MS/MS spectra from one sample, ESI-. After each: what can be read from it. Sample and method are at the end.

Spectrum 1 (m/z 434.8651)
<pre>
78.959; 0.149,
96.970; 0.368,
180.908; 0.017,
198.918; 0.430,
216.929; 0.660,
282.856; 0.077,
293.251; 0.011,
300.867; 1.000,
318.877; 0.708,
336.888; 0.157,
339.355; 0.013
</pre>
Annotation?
Likely inorganic or metal-containing ion.

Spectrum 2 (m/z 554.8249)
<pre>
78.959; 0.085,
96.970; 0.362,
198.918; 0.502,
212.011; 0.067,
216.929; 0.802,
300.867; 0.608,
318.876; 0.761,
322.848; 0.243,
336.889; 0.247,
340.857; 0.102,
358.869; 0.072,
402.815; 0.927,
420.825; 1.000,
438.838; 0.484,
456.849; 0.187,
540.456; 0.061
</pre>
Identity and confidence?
Likely inorganic or metal-containing ion.

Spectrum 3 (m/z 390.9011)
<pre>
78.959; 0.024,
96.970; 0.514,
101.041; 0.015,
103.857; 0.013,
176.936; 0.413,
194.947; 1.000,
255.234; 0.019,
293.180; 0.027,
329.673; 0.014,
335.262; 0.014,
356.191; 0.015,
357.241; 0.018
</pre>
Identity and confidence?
Likely inorganic or metal-containing ion.

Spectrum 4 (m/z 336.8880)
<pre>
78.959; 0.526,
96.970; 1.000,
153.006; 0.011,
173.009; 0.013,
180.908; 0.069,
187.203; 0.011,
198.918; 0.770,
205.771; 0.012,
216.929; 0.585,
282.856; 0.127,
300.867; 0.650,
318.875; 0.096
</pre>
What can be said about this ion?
Likely inorganic or metal-containing ion.

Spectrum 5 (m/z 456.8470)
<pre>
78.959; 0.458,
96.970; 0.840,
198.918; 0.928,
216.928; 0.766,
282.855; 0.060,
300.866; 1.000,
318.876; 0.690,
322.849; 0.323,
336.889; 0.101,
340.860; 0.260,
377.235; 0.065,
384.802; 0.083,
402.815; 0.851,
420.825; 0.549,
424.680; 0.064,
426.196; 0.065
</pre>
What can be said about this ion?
Likely inorganic or metal-containing ion.

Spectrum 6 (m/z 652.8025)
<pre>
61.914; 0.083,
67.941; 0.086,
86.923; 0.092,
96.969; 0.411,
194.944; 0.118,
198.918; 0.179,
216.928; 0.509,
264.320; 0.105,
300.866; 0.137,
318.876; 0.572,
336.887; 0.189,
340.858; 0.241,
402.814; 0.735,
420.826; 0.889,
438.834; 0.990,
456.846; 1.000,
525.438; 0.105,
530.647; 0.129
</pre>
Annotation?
Likely inorganic or metal-containing ion.

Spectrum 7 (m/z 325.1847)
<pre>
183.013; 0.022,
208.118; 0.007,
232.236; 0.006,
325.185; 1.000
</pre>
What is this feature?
Tentative composition C18H29O3S-.
Ranked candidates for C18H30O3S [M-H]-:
- Dodecylbenzenesulfonic acid, CCCCCCCCCCCCc1ccc(S(=O)(=O)O)cc1, p=30%
- other, p=70%

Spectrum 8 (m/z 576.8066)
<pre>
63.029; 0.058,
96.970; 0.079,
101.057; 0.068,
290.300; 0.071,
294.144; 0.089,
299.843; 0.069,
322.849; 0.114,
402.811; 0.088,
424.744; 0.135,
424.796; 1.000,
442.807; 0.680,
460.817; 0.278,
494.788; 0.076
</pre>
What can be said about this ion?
Likely inorganic or metal-containing ion.

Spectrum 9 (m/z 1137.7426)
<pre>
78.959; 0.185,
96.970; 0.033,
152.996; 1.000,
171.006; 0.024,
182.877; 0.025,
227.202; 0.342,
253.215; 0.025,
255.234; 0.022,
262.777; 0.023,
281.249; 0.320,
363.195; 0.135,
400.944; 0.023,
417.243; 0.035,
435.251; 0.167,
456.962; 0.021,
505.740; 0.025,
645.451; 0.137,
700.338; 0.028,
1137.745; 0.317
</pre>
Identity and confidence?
Likely formula C59H112O16P2 ([M-H]-, ion C59H111O16P2-).

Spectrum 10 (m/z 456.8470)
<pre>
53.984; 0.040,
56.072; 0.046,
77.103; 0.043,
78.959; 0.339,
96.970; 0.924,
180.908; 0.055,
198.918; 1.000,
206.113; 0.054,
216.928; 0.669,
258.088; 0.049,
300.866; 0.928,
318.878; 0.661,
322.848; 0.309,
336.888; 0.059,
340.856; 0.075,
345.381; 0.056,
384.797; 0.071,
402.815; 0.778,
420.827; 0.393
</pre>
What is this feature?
Likely inorganic or metal-containing ion.

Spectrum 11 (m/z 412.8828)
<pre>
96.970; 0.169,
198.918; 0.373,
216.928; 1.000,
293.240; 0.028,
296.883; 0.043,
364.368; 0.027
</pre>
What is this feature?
Likely inorganic or metal-containing ion.

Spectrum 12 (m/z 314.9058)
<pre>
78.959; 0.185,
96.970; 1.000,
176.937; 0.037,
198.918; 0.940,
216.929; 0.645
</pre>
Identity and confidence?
Likely inorganic or metal-containing ion.

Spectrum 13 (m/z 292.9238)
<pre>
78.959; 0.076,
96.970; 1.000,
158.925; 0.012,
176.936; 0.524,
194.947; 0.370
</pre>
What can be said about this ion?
Likely inorganic or metal-containing ion.

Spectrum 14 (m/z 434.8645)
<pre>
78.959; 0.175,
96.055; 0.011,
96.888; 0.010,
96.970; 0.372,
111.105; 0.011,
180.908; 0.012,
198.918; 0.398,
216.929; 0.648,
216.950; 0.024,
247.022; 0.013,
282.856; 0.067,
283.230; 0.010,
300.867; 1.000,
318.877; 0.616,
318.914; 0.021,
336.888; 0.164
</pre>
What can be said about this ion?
Likely inorganic or metal-containing ion.

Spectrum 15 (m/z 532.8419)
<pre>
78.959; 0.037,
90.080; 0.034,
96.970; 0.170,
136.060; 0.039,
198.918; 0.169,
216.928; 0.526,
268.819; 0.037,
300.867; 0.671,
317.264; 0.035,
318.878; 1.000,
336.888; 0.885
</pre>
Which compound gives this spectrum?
Likely inorganic or metal-containing ion.

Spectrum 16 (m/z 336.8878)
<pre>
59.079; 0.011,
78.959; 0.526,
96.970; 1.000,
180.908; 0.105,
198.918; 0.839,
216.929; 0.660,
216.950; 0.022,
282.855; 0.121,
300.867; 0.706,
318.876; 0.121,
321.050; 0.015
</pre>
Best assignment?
Likely inorganic or metal-containing ion.

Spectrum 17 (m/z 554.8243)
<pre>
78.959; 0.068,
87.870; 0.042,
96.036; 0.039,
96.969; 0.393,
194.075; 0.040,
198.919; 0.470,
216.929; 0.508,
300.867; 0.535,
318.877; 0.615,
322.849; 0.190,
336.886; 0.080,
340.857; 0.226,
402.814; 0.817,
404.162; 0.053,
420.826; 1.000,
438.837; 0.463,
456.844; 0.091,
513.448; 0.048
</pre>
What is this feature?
Likely inorganic or metal-containing ion.

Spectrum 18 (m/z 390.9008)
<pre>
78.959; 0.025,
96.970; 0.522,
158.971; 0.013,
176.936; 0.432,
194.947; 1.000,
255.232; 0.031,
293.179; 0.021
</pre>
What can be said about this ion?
Likely inorganic or metal-containing ion.

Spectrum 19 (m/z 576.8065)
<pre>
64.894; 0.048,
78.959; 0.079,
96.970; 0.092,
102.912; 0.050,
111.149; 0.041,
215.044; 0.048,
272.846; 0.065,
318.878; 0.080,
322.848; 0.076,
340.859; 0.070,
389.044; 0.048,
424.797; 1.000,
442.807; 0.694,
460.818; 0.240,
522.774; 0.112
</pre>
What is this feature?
Likely inorganic or metal-containing ion.

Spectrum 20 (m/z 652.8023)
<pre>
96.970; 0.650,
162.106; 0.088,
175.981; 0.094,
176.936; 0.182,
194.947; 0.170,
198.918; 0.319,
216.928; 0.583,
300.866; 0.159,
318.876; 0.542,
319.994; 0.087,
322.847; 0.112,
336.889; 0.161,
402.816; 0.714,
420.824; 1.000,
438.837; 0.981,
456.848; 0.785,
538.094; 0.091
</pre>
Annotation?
Likely inorganic or metal-containing ion.

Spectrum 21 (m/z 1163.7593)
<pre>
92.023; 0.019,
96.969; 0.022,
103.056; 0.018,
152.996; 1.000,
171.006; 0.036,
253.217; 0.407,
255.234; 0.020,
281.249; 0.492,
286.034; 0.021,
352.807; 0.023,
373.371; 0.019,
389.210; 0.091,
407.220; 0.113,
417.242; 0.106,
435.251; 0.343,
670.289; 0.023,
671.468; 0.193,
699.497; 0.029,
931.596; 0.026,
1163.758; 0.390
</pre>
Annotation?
Tentative composition C61H113O16P2-.
Ranked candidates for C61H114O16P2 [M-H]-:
- CCCCCCC=CCCCCCCCC(=O)OCC(COP(=O)(O)OCC(O)COP(=O)(O)OCC(O)COC(=O)CCCCCCCC=CCCCCCCCC)OC(=O)CCCCCCCC=CCCCCCCCC, p=8%
- CCCCCCC=CCCCCCCCC(=O)OC(COC(=O)CCCCCCCC=CCCCCCCCC)COP(=O)(O)OCC(O)COP(=O)(O)OCC(O)COC(=O)CCCCCCCC=CCCCCCCCC, p=6%
- other, p=86%

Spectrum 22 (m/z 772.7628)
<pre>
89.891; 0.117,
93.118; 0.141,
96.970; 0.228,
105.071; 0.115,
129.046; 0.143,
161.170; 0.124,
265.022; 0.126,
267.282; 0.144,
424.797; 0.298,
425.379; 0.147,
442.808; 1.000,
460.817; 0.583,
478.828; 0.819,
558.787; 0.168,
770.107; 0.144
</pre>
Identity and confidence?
Unassigned.

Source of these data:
Organism: Homo sapiens
Instrument: Thermo Q Exactive Orbitrap
Extract: butanol-methanol (1:1)
Strain: LNCaP AI
Method: negative polarity, reversed-phase C18
Material: LNCaP AI cells
This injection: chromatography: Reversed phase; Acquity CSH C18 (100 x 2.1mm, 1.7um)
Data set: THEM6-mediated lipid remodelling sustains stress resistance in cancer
